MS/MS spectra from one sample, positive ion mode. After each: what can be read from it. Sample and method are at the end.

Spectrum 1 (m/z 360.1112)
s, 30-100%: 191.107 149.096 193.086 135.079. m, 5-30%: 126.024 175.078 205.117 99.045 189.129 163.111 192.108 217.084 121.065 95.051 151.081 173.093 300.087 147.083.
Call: Fragments with one fitting formula: 95.051 C6H7O+. No formula scored well. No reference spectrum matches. RT = 170 s

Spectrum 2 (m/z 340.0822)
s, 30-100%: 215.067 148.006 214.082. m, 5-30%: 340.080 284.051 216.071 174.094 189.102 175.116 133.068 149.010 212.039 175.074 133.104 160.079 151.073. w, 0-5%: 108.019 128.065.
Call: Ion formula probably C13H19NNaO6S+. This ion alone may not settle the call. Confidence 0.77. RT = 173 s.
Peak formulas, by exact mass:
- 133.068 = C6H13OS+
- 133.104 = C7H17S+
- 148.006 = C4H6NO3S+ (loss of C9H13NaO3)
- 151.073 = C7H12NaO2+ (loss of C6H7NO4S)
- 160.079 = C7H14NOS+ (loss of C6H5NaO5)
- 174.094 = C8H16NOS+ (loss of C5H3NaO5)
- 212.039 = C9H10NO3S+ (loss of C4H9NaO3)
- 214.082 = C11H13NNaO2+ (loss of C2H6O4S)
- 215.067 = C11H12NaO3+ (loss of C2H7NO3S)
- 340.080 = C13H19NNaO6S+ precursor

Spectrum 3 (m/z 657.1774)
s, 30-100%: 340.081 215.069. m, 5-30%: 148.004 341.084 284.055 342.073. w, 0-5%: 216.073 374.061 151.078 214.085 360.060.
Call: Ion formula probably C26H38N2NaO12S2+. This ion alone may not settle the call. Confidence 0.77. RT = 176 s.
Peak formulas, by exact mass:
- 148.004 = C2H7NNaO3S+

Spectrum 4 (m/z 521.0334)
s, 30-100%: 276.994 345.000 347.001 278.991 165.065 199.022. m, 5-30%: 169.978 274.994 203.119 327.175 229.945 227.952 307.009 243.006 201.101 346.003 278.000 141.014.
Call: Ion formula probably C17H20Cl2N2NaO11+. This ion alone may not settle the call. Confidence 0.67. RT = 196 s.
Peak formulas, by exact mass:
- 165.065 = C8H9N2O2+
- 229.945 = C5H2ClNNaO6+

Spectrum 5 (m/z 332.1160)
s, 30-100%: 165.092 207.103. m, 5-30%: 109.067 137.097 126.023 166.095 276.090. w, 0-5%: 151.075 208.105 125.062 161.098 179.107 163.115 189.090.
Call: Ion formula probably C14H22NO6S+. A better scan would help confirm this. Confidence 0.89. RT = 197 s.
Peak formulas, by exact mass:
- 126.023 = C2H8NO3S+
- 137.097 = C9H13O+ (loss of C5H9NO5S)
- 151.075 = C9H11O2+ (loss of C5H11NO4S)
- 165.092 = C10H13O2+ (loss of C4H9NO4S)
- 276.090 = C11H18NO5S+ (loss of C3H4O)

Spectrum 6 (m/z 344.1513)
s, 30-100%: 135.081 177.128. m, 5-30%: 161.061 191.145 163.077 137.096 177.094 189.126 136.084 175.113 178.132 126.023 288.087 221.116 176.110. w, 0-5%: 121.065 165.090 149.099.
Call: Ion formula probably C16H26NO5S+. Confidence 0.84. RT = 210 s.
Peak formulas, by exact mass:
- 121.065 = C8H9O+
- 126.023 = C2H8NO3S+
- 135.081 = C9H11O+
- 137.096 = C9H13O+
- 161.061 = C10H9O2+ (loss of C6H17NO3S)
- 163.077 = C7H15O2S+ (loss of C9H11NO3)
- 165.090 = C10H13O2+ (loss of C6H13NO3S)
- 175.113 = C9H19OS+ (loss of C7H7NO4)
- 176.110 = C8H18NOS+ (loss of C8H8O4)
- 177.094 = C8H17O2S+ (loss of C8H9NO3)
- 177.128 = C12H17O+ (loss of C4H9NO4S)
- 189.126 = C13H17O+ (loss of C3H9NO4S)
- 221.116 = C13H17O3+ (loss of C3H9NO2S)
- 288.087 = C12H18NO5S+ (loss of C4H8)

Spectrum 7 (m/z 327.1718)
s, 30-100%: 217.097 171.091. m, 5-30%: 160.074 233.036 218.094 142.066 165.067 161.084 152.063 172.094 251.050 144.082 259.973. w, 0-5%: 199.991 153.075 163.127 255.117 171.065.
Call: Formula candidates: C19H23N2O3+ (60% of fragment height). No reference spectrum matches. RT = 220 s

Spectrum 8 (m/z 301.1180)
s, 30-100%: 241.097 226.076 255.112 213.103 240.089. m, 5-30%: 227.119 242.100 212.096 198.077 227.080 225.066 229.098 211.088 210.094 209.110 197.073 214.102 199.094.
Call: Ion C16H17N2O4+, likely [M+H]+ of C16H16N2O4; structure open. Confidence 0.77. RT = 222 s.
Peak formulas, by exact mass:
- 198.077 = C9H12NO4+ (loss of C7H5N)
- 211.088 = C13H11N2O+ (loss of C3H6O3)
- 213.103 = C13H13N2O+ (loss of C3H4O3)
- 225.066 = C13H9N2O2+ (loss of C3H8O2)
- 227.119 = C14H15N2O+ (loss of C2H2O3)
- 229.098 = C13H13N2O2+ (loss of C3H4O2)
- 241.097 = C14H13N2O2+ (loss of C2H4O2)
- 255.112 = C15H15N2O2+ (loss of CH2O2)

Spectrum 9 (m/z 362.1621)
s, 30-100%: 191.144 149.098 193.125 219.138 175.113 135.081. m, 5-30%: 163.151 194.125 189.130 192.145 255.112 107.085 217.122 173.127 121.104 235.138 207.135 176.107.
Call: Ion formula probably C16H28NO6S+. A better scan would help confirm this. Confidence 0.71. RT = 223 s.
Peak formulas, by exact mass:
- 107.085 = C8H11+
- 135.081 = C9H11O+
- 175.113 = C12H15O+ (loss of C4H13NO5S)
- 176.107 = C11H14NO+ (loss of C5H14O5S)
- 189.130 = C10H21OS+ (loss of C6H7NO5)
- 191.144 = C13H19O+ (loss of C3H9NO5S)
- 193.125 = C9H21O2S+ (loss of C7H7NO4)
- 217.122 = C14H17O2+ (loss of C2H11NO4S)
- 219.138 = C14H19O2+ (loss of C2H9NO4S)
- 235.138 = C11H23O3S+ (loss of C5H5NO3)

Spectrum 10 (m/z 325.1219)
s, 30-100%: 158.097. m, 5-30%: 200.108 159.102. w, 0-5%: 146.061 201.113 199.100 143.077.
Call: Fragments with one fitting formula: 158.097 C11H12N+. Formula candidates: C15H21N2O4S+ (92% of fragment height). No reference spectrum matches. RT = 228 s

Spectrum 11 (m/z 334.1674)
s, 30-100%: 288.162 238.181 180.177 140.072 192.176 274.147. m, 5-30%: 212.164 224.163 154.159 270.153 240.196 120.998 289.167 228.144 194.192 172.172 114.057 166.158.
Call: Ion formula probably C15H28NO5S+. Confidence 0.64. RT = 230 s.
Peak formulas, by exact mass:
- 140.072 = C7H10NO2+ (loss of C8H18O3S)
- 154.159 = C10H20N+ (loss of C5H8O5S)
- 166.158 = C11H20N+ (loss of C4H8O5S)
- 192.176 = C13H22N+ (loss of C2H6O5S)
- 212.164 = C12H22NO2+ (loss of C3H6O3S)
- 224.163 = C13H22NO2+ (loss of C2H6O3S)
- 238.181 = C14H24NO2+ (loss of CH4O3S)
- 240.196 = C14H26NO2+ (loss of CH2O3S)
- 270.153 = C14H24NO2S+ (loss of CH2O2 + H2O)
- 274.147 = C13H24NO3S+ (loss of C2H4O2)
- 288.162 = C14H26NO3S+ (loss of CH2O2)

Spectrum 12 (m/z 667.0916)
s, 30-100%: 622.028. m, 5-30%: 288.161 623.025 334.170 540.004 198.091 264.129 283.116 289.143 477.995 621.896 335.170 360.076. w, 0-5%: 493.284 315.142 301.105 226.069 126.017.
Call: Ion formula probably C30H28NaO12S2+. This ion alone may not settle the call. Some main peaks are unassigned, so the spectrum may be mixed. RT = 231 s

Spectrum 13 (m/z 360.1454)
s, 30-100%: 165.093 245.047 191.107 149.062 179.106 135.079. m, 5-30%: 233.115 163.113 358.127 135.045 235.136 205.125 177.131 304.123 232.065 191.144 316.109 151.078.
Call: Ion formula probably C16H26NO6S+. Confidence 0.58. RT = 232 s.
Peak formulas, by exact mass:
- 135.045 = C8H7O2+
- 135.079 = C9H11O+
- 149.062 = C6H13O2S+
- 151.078 = C6H15O2S+
- 163.113 = C11H15O+ (loss of C5H11NO5S)
- 165.093 = C7H17O2S+ (loss of C9H9NO4)
- 177.131 = C9H21OS+ (loss of C7H5NO5)
- 179.106 = C11H15O2+ (loss of C5H11NO4S)
- 191.107 = C12H15O2+ (loss of C4H11NO4S)
- 191.144 = C13H19O+ (loss of C3H7NO5S)
- 205.125 = C10H21O2S+ (loss of C6H5NO4)
- 232.065 = C9H14NO4S+ (loss of C7H12O2)
- 233.115 = C14H17O3+ (loss of C2H9NO3S)
- 235.136 = C11H23O3S+ (loss of C5H3NO3)
- 245.047 = C10H13O5S+ (loss of C6H13NO)
- 304.123 = C13H22NO5S+ (loss of C3H4O)
Candidates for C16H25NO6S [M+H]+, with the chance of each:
- COc1c(C)ccc(CCCCC(=O)NCCS(=O)(=O)O)c1OC (in silico) (0.11)
- CCOC(=O)CC(c1c(OC)cccc1OC)C(C)(C)S(N)(=O)=O (0.06)
- other (0.83)

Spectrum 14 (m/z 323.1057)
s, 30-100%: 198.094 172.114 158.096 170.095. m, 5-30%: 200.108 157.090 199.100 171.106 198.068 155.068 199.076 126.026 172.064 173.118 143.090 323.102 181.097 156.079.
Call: Ion formula probably C15H19N2O4S+. Confidence 0.61. RT = 232 s.
Peak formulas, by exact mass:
- 143.090 = C8H15S+ (loss of C7H4N2O4)
- 158.096 = C11H12N+ (loss of C4H7NO4S)
- 170.095 = C12H12N+ (loss of C3H7NO4S)
- 181.097 = C9H13N2O2+ (loss of C6H6O2S)
- 198.094 = C10H16NOS+ (loss of C5H3NO3)
- 200.108 = C13H14NO+ (loss of C2H5NO3S)
- 323.102 = C15H19N2O4S+ precursor
Candidates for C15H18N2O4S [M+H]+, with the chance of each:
- CN(C)c1cccc2c(S(=O)(=O)N(C)CC(=O)O)cccc12 (0.12)
- Cc1c(C(=O)NCCS(=O)(=O)O)c(-c2ccccc2)cn1C (in silico) (0.09)
- other (0.79)

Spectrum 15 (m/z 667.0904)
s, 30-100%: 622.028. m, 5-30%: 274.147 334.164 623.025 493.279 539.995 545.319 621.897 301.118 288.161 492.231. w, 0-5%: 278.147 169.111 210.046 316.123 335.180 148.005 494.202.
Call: Ion formula C30H28NaO12S2+; adduct and structure open. This ion alone may not settle the call. Some main peaks are unassigned, so the spectrum may be mixed. RT = 233 s

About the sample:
Source given for the study: animalia
MS platform: maXis
Preparation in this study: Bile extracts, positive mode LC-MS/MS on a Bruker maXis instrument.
Method: positive mode LC-MS/MS, maXis
Material: bile
Title: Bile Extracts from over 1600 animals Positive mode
Tags: Bile Acids, Animals, Bile Salts
